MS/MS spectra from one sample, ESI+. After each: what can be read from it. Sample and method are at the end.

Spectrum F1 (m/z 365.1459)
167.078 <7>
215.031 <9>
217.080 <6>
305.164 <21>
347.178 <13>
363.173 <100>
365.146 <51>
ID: Tentative composition C19H22N2NaO4+. This ion alone may not settle the call. Some main peaks are unassigned, so the spectrum may be mixed. Observed at 2.7 min.

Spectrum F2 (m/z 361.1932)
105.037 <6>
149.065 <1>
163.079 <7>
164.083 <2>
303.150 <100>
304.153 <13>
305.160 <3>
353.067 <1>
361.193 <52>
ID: Ranked ion formulas (unconfirmed): C20H29N2O2S+ 0.08. Observed at 2.7 min.

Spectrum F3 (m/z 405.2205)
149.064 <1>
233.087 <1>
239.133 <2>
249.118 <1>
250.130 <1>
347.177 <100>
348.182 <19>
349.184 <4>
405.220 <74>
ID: Tentative composition C18H33N2O8+. This scan alone may not settle the call. Some main peaks are unassigned, so the spectrum may be mixed. Observed at 2.9 min.

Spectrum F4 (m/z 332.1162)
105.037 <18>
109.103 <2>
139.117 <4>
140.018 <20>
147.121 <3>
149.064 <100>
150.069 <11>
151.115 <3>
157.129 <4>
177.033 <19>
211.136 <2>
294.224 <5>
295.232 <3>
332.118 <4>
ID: Ranked ion formulas (unconfirmed): C14H22NO6S+ 0.33. Observed at 5.0 min.

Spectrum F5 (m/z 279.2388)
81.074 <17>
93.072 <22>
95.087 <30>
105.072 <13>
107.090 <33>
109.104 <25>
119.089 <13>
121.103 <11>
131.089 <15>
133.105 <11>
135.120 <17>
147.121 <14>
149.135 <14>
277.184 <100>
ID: Unassigned. Observed at 5.4 min.

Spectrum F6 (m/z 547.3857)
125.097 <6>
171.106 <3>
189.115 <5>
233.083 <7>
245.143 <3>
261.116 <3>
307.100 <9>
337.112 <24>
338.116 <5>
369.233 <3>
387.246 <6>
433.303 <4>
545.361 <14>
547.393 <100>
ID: No confident match or formula. Observed at 5.6 min.

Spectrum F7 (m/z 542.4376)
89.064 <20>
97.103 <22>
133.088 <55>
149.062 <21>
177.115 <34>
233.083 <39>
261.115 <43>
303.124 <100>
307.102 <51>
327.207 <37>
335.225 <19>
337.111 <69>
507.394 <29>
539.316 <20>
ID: Small ions: 97.103 C7H13+. Observed at 5.6 min.

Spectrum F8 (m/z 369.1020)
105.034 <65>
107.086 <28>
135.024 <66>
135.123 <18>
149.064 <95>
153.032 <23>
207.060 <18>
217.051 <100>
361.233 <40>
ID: Ranked ion formulas (unconfirmed): C18H17N4O3S+ 0.23. Observed at 5.7 min.

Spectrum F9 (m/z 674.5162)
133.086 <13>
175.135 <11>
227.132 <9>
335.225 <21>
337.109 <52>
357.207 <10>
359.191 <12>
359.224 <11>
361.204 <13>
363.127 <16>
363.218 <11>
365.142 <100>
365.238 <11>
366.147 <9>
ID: Ranked ion formulas (unconfirmed): C37H73NO7P+ 0.25. Observed at 5.9 min.

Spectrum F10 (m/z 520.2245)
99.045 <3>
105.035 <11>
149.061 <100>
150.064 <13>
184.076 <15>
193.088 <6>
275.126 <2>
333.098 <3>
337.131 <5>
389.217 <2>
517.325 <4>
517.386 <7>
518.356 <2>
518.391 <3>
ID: C26H34NO10+; most likely C26H30O10 as [M+NH4]+. No structure assigned. Likely class: Benzene and substituted derivatives. This scan alone may not settle the call. Observed at 6.2 min.
Candidates for C26H30O10 [M+NH4]+, with the chance of each: O=C(CCC(=O)OCCOCCOC(=O)c1ccccc1)OCCOCCOC(=O)c1ccccc1 (in silico) 0.19; none of these 0.81
Peak assignments: 337.131 C17H21O7+; 193.088 C11H13O3+; 184.076 C12H10NO+; 149.061 C9H9O2+; 105.035 C7H5O+

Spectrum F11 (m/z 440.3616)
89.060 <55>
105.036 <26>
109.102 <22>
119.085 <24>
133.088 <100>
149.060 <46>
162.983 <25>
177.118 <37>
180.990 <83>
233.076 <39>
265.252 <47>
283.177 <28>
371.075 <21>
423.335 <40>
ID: Tentative composition C22H50NO7+. This scan alone may not settle the call. Observed at 6.4 min.
Peak assignments: 423.335 C22H47O7+ (NH3 lost); 283.177 C12H27O7+; 149.060 C9H9O2+; 119.085 C9H11+; 109.102 C8H13+; 105.036 C7H5O+; 89.060 C4H9O2+

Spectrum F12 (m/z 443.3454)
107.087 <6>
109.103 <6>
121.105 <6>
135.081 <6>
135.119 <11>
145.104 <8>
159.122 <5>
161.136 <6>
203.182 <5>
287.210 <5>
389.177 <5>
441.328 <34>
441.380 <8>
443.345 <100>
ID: Small ions: 109.103 C8H13+, 107.087 C8H11+. Observed at 8.3 min.

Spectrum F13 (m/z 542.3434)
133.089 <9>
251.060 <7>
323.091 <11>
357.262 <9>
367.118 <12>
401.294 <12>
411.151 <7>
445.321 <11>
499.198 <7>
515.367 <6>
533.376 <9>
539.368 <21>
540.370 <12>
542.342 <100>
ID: No confident match or formula. Observed at 8.4 min.

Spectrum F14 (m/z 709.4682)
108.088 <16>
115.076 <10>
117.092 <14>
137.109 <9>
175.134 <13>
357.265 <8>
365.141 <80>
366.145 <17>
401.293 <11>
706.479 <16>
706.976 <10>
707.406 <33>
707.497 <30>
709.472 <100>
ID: Small ions: 137.109 C8H13N2+. Observed at 9.3 min.

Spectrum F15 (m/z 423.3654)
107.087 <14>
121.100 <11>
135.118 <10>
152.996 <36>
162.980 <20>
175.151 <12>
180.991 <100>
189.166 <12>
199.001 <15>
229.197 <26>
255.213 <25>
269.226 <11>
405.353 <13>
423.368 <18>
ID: Neutral losses: H2O to 405.353. Small ions: 135.118 C10H15+, 107.087 C8H11+. Observed at 10.3 min.

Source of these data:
Instrument: maXis
Method: C18 RP-UPLC maXis Impact positive mode
Run type: blank
Repository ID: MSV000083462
